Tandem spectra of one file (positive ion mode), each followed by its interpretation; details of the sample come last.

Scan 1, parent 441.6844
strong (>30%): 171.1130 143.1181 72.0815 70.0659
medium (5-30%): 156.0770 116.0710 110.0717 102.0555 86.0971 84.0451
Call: By mass alone: 156.0770 C6H10N3O2+, 116.0710 C5H10NO2+, 110.0717 C5H8N3+, 102.0555 C4H8NO2+, 86.0971 C5H12N+, 84.0451 C4H6NO+, 72.0815 C4H10N+, 70.0659 C4H8N+. Eluted at 7.8 min.

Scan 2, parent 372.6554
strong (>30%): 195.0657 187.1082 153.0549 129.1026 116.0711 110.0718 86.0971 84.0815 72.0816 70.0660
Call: By mass alone: 116.0711 C5H10NO2+, 110.0718 C5H8N3+, 86.0971 C5H12N+, 84.0815 C5H10N+, 72.0816 C4H10N+, 70.0660 C4H8N+. Eluted at 7.7 min.

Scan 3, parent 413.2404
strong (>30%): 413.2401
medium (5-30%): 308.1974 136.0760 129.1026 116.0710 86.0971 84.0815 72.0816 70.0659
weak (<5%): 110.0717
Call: By mass alone: 116.0710 C5H10NO2+, 110.0717 C5H8N3+, 86.0971 C5H12N+, 84.0815 C5H10N+, 72.0816 C4H10N+, 70.0659 C4H8N+. Formula candidates: C19H33N4O6+, score 0.47. Eluted at 7.9 min.

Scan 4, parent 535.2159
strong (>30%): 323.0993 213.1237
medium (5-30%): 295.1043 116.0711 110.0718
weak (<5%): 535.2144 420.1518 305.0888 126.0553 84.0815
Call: By mass alone: 116.0711 C5H10NO2+, 110.0718 C5H8N3+. Eluted at 7.8 min.

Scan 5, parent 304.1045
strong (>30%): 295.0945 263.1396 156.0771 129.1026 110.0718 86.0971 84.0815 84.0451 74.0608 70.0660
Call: By mass alone: 156.0771 C6H10N3O2+, 110.0718 C5H8N3+, 86.0971 C5H12N+, 84.0815 C5H10N+, 84.0451 C4H6NO+, 74.0608 C3H8NO+, 70.0660 C4H8N+. Formula candidates: C13H14N5O4+, score 0.36. Eluted at 7.7 min.

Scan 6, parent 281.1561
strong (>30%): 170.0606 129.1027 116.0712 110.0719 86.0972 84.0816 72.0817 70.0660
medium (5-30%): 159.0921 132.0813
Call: By mass alone: 72.0817 C4H10N+, 70.0660 C4H8N+. Eluted at 7.6 min.

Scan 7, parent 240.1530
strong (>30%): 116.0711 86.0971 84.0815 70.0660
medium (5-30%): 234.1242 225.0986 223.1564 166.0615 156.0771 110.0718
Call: By mass alone: 110.0718 C5H8N3+, 86.0971 C5H12N+, 84.0815 C5H10N+, 70.0660 C4H8N+. Eluted at 7.7 min.

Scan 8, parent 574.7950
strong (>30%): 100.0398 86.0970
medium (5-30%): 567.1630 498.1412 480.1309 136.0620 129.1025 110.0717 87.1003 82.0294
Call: By mass alone: 110.0717 C5H8N3+, 100.0398 C4H6NO2+, 86.0970 C5H12N+, 82.0294 C4H4NO+. Eluted at 7.7 min.

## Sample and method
Sample origin: Mus musculus
Acquired on: Q-Exactive
Study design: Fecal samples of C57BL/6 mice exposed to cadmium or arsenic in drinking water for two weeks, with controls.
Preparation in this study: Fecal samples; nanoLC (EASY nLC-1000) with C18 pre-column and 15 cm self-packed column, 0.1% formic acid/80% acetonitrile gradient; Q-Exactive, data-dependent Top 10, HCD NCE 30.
Sample metadata: medium: drinking water; time: 2 weeks exposure; method: nanoLC Q-Exactive positive DDA; material: feces; strain: C57BL/6
Project: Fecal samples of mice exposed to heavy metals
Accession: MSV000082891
